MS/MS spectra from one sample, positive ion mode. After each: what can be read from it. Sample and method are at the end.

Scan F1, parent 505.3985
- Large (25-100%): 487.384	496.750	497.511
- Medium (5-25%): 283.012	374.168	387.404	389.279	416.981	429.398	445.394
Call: Best ion formula, uncertain: C30H53N2O4+. A better scan would help confirm this. Much of the strong signal is not assigned to this ion. Observed at 934 s.

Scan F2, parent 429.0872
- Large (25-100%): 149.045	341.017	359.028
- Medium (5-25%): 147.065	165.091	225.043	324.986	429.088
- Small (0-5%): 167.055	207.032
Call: Reads as siloxane background ion. Confidence 0.95. Observed at 908 s.

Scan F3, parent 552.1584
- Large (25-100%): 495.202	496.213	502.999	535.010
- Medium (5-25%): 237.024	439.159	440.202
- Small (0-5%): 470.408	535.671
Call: Reads as siloxane background ion. A better scan would help confirm this. Confidence 0.93. Observed at 906 s.

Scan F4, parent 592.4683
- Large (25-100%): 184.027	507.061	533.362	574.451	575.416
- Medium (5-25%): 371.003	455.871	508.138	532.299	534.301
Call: Ion formula C32H67NO6P+; adduct and structure open. A better scan would help confirm this. Much of the strong signal is not assigned to this ion. Observed at 875 s.

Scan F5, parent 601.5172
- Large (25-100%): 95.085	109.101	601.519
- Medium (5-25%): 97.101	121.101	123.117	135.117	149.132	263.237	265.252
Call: Likely formula C39H70O5 ([M+H-H2O]+, ion C39H69O4+). Confidence 0.84. Observed at 923 s.
Peaks:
- 95.085 = C7H11+
- 97.101 = C7H13+
- 109.101 = C8H13+
- 121.101 = C9H13+
- 123.117 = C9H15+
- 135.117 = C10H15+
- 149.132 = C11H17+
- 263.237 = C18H31O+
- 265.252 = C18H33O+
- 601.519 = C39H69O4+ (precursor)

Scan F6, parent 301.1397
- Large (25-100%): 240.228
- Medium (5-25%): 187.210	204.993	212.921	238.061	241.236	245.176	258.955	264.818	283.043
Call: Ion formula C16H22NaO4+; adduct and structure open. Another ion of the same compound would help confirm this. Observed at 918 s.

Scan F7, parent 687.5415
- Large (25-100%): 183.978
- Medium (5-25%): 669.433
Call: Ion formula C38H76N2O6P+; adduct and structure open. A better scan would help confirm this. Observed at 917 s.

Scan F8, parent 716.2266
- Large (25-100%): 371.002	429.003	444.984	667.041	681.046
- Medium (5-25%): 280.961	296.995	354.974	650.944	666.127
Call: Reads as siloxane background ion. A better scan would help confirm this. Confidence 0.93. Observed at 901 s.

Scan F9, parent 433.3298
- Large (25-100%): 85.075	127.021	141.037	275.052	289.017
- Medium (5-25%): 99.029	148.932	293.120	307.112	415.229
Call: Best ion formula, uncertain: C27H45O4+. A better scan would help confirm this. Much of the strong signal is not assigned to this ion. Observed at 884 s.

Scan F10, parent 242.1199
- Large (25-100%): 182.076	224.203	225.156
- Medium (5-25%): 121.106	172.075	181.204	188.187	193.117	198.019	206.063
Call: Best ion formula, uncertain: C12H20NO2S+. A better scan would help confirm this. Much of the strong signal is not assigned to this ion. Observed at 879 s.

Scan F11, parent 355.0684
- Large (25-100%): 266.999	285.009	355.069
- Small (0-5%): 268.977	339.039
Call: Reads as siloxane background ion. Confidence 0.95. Observed at 908 s.

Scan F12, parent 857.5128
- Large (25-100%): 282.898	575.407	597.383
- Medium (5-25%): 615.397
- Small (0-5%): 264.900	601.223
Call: Best ion formula, uncertain: C43H79NaO13P+. A better scan would help confirm this. Observed at 912 s.

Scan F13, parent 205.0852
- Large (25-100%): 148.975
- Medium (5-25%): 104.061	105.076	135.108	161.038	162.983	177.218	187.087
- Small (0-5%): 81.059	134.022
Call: Best ion formula, uncertain: C12H13O3+. A better scan would help confirm this. Much of the strong signal is not assigned to this ion. Observed at 920 s.

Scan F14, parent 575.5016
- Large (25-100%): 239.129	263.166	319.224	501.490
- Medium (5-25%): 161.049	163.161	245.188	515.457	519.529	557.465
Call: Best ion formula, uncertain: C37H67O4+. A better scan would help confirm this. Observed at 914 s.

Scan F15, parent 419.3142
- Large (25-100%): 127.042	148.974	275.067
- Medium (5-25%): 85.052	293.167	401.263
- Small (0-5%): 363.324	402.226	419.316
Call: Ion formula C26H43O4+; adduct and structure open. A better scan would help confirm this. Much of the strong signal is not assigned to this ion. Observed at 876 s.

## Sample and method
Source: Homo sapiens
Instrument: LTQ Velos ETD
Method: LC-MS/MS lipidomics positive mode
Clinical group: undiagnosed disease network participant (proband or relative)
Material: blood plasma
Project: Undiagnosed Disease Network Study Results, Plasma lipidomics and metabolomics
